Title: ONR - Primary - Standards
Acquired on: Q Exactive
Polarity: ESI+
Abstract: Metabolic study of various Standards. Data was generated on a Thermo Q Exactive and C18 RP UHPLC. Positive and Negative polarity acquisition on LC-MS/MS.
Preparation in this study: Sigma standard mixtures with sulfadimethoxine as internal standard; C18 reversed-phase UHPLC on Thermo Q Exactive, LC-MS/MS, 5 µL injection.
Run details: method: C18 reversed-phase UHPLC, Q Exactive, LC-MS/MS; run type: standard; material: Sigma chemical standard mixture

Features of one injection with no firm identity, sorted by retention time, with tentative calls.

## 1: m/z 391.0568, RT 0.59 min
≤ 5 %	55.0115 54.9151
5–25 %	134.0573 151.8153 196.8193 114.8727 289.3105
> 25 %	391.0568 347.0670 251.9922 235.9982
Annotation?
Mass differences fit CO2 to 347.0670. Ranked ion formulas (unconfirmed): C20H11N2O7+ (65% of fragment height). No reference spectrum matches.

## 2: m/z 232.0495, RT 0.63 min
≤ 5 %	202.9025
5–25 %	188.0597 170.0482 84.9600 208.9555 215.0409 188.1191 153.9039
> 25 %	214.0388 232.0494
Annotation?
Mass differences fit H2O to 214.0388, CO2 to 188.0597. Formula: undetermined. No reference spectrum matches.

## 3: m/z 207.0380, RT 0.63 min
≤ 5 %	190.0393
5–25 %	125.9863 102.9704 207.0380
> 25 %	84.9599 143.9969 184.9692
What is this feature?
Likely inorganic or metal-containing ion. Estimated probability 0.65.

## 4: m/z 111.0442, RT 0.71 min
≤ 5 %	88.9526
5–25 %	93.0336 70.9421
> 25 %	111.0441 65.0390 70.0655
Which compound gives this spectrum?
Mass differences fit H2O to 93.0336, CH2O2 to 65.0390. Formula: undetermined. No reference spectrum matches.

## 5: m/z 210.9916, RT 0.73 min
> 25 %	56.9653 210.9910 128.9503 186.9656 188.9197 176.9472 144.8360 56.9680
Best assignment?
Likely inorganic or metal-containing ion. Estimated probability 0.65.

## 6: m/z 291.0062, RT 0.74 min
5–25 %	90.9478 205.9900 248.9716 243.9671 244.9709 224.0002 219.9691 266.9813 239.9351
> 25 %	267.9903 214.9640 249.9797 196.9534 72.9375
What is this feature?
Likely inorganic or metal-containing ion. Estimated probability 0.80.

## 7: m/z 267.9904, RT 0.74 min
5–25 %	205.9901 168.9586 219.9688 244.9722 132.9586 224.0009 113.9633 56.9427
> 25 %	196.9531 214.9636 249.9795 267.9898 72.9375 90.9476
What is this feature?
Likely inorganic or metal-containing ion. Estimated probability 0.65.

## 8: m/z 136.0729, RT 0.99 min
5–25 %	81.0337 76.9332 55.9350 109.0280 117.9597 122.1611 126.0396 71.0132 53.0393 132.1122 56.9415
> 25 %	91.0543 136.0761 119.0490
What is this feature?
Likely inorganic or metal-containing ion. This scan alone may not settle the call. Estimated probability 0.76.

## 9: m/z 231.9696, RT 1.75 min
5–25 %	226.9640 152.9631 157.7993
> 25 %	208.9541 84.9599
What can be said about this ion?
Likely inorganic or metal-containing ion. Estimated probability 0.65.

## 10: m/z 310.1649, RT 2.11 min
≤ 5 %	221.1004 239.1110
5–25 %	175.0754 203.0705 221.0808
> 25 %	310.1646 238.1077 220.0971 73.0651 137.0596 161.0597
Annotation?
Best ion formula, uncertain: C16H24NO5+. Estimated probability 0.52.
Peaks: 73.0651 C4H9O+; 137.0596 C8H9O2+; 161.0597 C10H9O2+; 175.0754 C11H11O2+; 220.0971 C12H14NO3+; 221.0808 C12H13O4+; 238.1077 C12H16NO4+; 310.1646 C16H24NO5+ (precursor)

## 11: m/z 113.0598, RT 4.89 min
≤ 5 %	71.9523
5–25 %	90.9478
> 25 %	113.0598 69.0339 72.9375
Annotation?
[M+H-H2O]+ of C6H10O3, probably (Hydroxyethyl)methacrylate, C=C(C)C(=O)OCCO. Estimated probability 0.70.
Peaks: 69.0339 C4H5O+; 113.0598 C6H9O2+ (precursor)
Chance of each structure for C6H10O3 [M+H-H2O]+: (Hydroxyethyl)methacrylate, C=C(C)C(=O)OCCO, p=0.70; other, p=0.30

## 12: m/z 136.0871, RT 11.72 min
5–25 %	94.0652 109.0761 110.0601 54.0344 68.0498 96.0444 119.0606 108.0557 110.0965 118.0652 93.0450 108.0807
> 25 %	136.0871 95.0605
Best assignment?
Composition C7H10N3+; not identified further. This scan alone may not settle the call. Estimated probability 0.97.
Peaks: 54.0344 C3H4N+; 68.0498 C4H6N+; 93.0450 C5H5N2+; 94.0652 C6H8N+; 95.0605 C5H7N2+; 108.0557 C5H6N3+; 109.0761 C6H9N2+; 119.0606 C7H7N2+; 136.0871 C7H10N3+ (precursor)
